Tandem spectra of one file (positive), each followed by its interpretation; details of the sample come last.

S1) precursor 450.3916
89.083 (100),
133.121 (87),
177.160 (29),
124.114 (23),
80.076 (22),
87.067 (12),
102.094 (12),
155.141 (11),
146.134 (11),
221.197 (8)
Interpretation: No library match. Formula: undetermined. By mass alone: 133.121 C7H17O2+, 124.114 C8H14N+. Retention 2.5 min.

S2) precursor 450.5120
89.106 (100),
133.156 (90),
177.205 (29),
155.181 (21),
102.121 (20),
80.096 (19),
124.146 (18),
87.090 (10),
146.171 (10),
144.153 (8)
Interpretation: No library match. Formula: undetermined. By mass alone: 155.181 C11H23+, 89.106 C4H13N2+, 87.090 C4H11N2+. Retention 2.6 min.

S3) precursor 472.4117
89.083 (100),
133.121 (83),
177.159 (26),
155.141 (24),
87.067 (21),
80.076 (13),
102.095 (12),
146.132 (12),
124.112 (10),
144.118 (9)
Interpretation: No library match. Candidate ion formulas, none certain: C31H54NO2+ (43% of fragment height). By mass alone: 133.121 C7H17O2+. Retention 2.6 min.

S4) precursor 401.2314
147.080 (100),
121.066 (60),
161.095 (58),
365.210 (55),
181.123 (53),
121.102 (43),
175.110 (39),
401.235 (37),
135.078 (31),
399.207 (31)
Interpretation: Ion C22H34NaO5+, likely [M+Na]+ of C22H34O5; structure open. Another ion of the same compound would help confirm this. (p = 0.87). Retention 2.9 min.
Fragment ions: 401.235 = C22H34NaO5+ (precursor); 181.123 = C11H17O2+; 147.080 = C10H11O+; 135.078 = C7H12NaO+; 121.102 = C9H13+; 121.066 = C8H9O+

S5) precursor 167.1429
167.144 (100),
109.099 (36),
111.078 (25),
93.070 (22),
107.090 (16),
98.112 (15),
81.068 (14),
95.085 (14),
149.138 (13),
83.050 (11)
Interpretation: Ion C11H19O+, likely [M+H]+ of C11H18O; structure open. Retention 3.0 min.

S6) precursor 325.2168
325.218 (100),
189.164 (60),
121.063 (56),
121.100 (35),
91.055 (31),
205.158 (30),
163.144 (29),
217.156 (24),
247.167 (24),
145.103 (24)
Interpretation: Ion formula probably C22H29O2+. Retention 3.7 min.

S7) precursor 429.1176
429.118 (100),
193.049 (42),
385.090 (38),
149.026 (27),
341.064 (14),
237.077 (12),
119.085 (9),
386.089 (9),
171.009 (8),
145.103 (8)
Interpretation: Ion formula probably C22H21O9+. (p = 0.51). Retention 3.7 min.
Fragment ions: 429.118 = C22H21O9+ (precursor); 385.090 = C20H17O8+; 341.064 = C18H13O7+; 237.077 = C12H13O5+; 193.049 = C10H9O4+; 119.085 = C9H11+

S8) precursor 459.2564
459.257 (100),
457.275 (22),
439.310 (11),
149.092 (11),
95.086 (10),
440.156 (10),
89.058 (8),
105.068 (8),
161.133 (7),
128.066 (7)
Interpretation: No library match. Formula: undetermined. By mass alone: 89.058 C4H9O2+. Retention 3.7 min.

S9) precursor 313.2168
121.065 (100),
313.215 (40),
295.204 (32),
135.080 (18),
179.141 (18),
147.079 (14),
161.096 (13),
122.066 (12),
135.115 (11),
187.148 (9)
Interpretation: Ion C21H29O2+, likely [M+H]+ of C21H28O2; structure open. (p = 0.88). Retention 3.8 min.
Possible structures for C21H28O2 [M+H]+ (probability): 48% Delta(1)-progesterone, CC(=O)C1CCC2C3CCC4=CC(=O)C=CC4(C)C3CCC12C; 5% CCCC12CCC3C(CCC4=CC(=O)C=CC43C)C1CCC2=O; 5% 18-hydroxypregna-1,4,20-trien-3-one, C=CC1CCC2C3CCC4=CC(=O)C=CC4(C)C3CCC12CO; 42% something else
Fragment ions: 313.215 = C21H29O2+ (precursor); 295.204 = C21H27O+; 187.148 = C14H19+; 179.141 = C12H19O+; 161.096 = C11H13O+; 147.079 = C10H11O+; 135.080 = C9H11O+; 121.065 = C8H9O+

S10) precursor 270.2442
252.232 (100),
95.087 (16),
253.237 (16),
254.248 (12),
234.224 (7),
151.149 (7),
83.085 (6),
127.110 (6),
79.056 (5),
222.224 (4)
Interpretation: Ion C16H32NO2+, likely [M+H]+ of C16H31NO2; structure open. (p = 0.77). Retention 4.0 min.
Fragment ions: 252.232 = C16H30NO+; 234.224 = C16H28N+; 222.224 = C15H28N+; 151.149 = C11H19+; 95.087 = C7H11+; 83.085 = C6H11+; 79.056 = C6H7+

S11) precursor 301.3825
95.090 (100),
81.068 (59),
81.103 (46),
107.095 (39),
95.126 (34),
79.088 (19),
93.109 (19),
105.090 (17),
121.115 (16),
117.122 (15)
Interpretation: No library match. Formula: undetermined. Retention 5.6 min.

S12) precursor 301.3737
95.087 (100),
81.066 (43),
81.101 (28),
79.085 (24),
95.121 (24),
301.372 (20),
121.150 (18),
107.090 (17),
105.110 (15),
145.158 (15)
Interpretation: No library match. Formula: undetermined. By mass alone: 95.087 C7H11+. Retention 5.6 min.

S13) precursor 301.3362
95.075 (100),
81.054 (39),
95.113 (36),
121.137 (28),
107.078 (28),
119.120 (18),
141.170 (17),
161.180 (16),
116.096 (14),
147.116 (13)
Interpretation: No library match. Formula: undetermined. Retention 5.6 min.

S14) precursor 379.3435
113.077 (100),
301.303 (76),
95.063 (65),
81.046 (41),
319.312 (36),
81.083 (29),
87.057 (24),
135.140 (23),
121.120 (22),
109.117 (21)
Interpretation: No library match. Formula: undetermined. By mass alone: 87.057 C3H7N2O+, 81.046 C4H5N2+. Retention 5.7 min.

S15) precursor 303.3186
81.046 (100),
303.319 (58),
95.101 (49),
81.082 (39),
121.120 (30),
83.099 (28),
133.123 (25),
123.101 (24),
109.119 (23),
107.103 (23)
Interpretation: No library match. Formula: undetermined. By mass alone: 81.046 C4H5N2+. Retention 5.9 min.

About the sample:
Organism or sample type: Homo sapiens
Instrument: maXis
Sample: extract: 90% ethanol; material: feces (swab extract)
Study: AMG 500 09202016
